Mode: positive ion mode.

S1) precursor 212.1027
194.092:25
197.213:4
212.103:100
C9H14N3O3+; most likely C9H13N3O3 as [M+H]+. No structure assigned. Confidence 0.87. Elutes at 686 s.

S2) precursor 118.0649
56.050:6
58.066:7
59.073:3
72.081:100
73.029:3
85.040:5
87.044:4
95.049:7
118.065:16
Composition C8H8N+; not identified further. This scan alone may not settle the call. Some main peaks are unassigned, so the spectrum may be mixed. Elutes at 691 s.

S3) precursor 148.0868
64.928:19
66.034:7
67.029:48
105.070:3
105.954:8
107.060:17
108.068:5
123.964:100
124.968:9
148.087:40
Best ion formula, uncertain: C8H10N3+. Some main peaks are unassigned, so the spectrum may be mixed. Elutes at 695 s.

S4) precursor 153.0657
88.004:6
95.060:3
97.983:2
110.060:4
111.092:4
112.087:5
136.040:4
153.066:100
Best ion formula, uncertain: C7H9N2O2+. Elutes at 696 s.

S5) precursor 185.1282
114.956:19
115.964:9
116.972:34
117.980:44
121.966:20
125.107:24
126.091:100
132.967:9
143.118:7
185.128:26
Tentatively N-[3-(2-oxopyrrolidin-1-yl)propyl]acetamide, CC(=O)NCCCN1CCCC1=O (C9H16N2O2, [M+H]+). Class: Pyrrolidines. Confidence 0.68. Elutes at 697 s.
Structure candidates for C9H16N2O2 [M+H]+, most likely first: N-[3-(2-oxopyrrolidin-1-yl)propyl]acetamide, CC(=O)NCCCN1CCCC1=O (0.68) | something else (0.32)

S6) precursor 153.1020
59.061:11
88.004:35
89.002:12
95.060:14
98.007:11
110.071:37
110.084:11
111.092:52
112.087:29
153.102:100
Best ion formula, uncertain: C8H13N2O+. Elutes at 701 s.

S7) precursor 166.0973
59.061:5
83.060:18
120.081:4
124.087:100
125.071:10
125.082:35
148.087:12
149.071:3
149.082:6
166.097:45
C8H12N3O+; most likely C8H11N3O as [M+H]+. No structure assigned. Confidence 0.89. Elutes at 703 s.
Structure candidates for C8H11N3O [M+H]+, most likely first: N-(2,5-dimethylpyrimidin-4-yl)acetamide, CC(=O)Nc1nc(C)ncc1C (in silico) (0.09) | CC(=O)Nc1cnc(C)nc1C (in silico) (0.04) | CC(=O)Nc1nc(C)cnc1C (in silico) (0.04) | something else (0.83)

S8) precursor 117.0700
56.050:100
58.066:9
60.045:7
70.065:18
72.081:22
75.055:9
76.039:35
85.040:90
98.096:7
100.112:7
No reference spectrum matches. No confident formula. Elutes at 704 s.

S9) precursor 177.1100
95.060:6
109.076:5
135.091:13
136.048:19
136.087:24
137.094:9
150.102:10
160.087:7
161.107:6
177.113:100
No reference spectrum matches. No confident formula. Small ions: 109.076 C6H9N2+, 95.060 C5H7N2+. Elutes at 704 s.

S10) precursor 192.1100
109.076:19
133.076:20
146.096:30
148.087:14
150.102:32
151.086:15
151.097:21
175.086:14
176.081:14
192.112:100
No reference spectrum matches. No confident formula. Small ions: 150.102 C8H12N3+, 148.087 C8H10N3+, 109.076 C6H9N2+. Elutes at 704 s.

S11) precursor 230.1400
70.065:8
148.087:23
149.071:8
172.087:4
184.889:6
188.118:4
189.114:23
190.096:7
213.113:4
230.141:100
Best ion formula, uncertain: C12H16N5+. Confidence 0.74. Elutes at 705 s.

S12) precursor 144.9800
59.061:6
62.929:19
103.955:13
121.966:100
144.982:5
Reads as inorganic or metal-containing ion. This scan alone may not settle the call. Confidence 0.78. Elutes at 706 s.

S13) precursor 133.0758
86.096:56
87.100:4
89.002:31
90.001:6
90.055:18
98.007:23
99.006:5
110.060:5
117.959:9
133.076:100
Best ion formula, uncertain: C8H9N2+. This ion alone may not settle the call. Some main peaks are unassigned, so the spectrum may be mixed. Elutes at 706 s.

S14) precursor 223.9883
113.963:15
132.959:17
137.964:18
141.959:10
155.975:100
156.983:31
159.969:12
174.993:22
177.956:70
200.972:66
Reads as inorganic or metal-containing ion. Confidence 0.80. Elutes at 706 s.

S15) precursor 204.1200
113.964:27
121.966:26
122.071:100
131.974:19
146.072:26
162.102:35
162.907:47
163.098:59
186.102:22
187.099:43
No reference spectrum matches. No confident formula. Small ions: 122.071 C6H8N3+. Elutes at 706 s.

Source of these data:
Source: Homo sapiens
Instrument: Q Exactive
Preparation in this study: Urine analyzed by C18 reversed-phase UHPLC on a Q Exactive mass spectrometer in positive ionization mode.
Clinical group: type 1 diabetes
Method: C18 RP-UHPLC positive mode, Q Exactive
Material: urine
Study: SEED Grants - - Urine
Keywords: GNPS, Urine, SEED Grants, Metabolomics
